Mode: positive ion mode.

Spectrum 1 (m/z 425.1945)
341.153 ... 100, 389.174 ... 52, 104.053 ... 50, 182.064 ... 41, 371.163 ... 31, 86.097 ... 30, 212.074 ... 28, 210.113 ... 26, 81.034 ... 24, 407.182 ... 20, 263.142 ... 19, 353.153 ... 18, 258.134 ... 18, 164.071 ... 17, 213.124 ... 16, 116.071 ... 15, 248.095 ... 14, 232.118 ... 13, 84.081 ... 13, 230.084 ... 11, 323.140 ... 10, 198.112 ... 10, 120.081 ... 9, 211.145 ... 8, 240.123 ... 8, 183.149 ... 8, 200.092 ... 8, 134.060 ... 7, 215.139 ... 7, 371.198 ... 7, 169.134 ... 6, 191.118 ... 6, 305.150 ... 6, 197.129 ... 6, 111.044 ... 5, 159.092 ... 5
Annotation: Mass differences fit 2 H2O to 389.174, 3 H2O to 371.163, C6H10O5 to 263.142. Low-mass fragments fit 159.092 C10H11N2+, 120.081 C8H10N+, 116.071 C5H10NO2+, 111.044 C6H7O2+, 86.097 C5H12N+, 84.081 C5H10N+, 81.034 C5H5O+. Commonly read as 86.097 (leucine or isoleucine immonium), though other structures fit. It comes off at 230 s.

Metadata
Organism or sample type: Mus musculus
Instrument: Q Exactive
Preparation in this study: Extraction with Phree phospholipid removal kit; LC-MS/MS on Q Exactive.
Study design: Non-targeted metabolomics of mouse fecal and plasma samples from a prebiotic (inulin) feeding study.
Material: feces
Extract: Phree phospholipid removal kit
Treatment: inulin prebiotic
Title: Plasma and Fecal Samples
Keywords: metabolomics, plasma
